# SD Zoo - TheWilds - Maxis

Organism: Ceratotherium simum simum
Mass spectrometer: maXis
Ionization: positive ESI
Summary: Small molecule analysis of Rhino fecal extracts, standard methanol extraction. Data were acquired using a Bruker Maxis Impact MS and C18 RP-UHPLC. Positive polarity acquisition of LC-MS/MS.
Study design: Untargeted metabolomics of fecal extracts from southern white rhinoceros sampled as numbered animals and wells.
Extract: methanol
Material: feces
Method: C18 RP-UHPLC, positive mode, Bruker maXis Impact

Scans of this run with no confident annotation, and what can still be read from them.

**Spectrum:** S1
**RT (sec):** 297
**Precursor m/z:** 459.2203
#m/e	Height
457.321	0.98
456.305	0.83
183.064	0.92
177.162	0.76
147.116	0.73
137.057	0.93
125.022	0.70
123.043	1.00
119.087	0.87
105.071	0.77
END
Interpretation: Tentative composition C24H29F2N4O3+. (p = 0.51).
Peaks:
125.022 = C4H3N3O2+•
183.064 = C7H9N3O3+•
Possible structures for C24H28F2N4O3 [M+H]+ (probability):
Cc1cccc(C(C)C(O)C=CC2C(=O)CC3OC(=CCCCc4nn[nH]n4)C(F)(F)C32)c1 (in silico): 0.11
not listed: 0.89

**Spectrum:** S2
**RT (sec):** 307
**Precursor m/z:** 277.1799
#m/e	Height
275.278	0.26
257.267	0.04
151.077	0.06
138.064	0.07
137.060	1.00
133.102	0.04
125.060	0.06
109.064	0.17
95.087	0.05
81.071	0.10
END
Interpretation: Tentative composition C17H25O3+. Another ion of the same compound would help confirm this. (p = 0.86).
Peaks:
81.071 = C6H9+
95.087 = C7H11+
125.060 = C7H9O2+
133.102 = C10H13+

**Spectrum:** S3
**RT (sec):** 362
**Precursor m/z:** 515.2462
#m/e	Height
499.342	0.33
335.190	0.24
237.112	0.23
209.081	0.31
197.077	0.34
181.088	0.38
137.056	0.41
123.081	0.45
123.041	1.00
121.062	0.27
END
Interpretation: Tentative composition C21H35N6O9+. The call may need more than this one scan. (p = 0.79).
Peaks:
121.062 = C3H9N2O3+
123.081 = C8H11O+
197.077 = C5H13N2O6+
237.112 = C13H17O4+
335.190 = C20H23N4O+

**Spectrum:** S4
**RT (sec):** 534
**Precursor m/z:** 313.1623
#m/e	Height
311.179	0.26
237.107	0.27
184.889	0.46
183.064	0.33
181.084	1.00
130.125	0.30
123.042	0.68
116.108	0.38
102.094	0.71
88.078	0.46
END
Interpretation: Tentative composition C14H26NaO6+. A better scan would help confirm this.
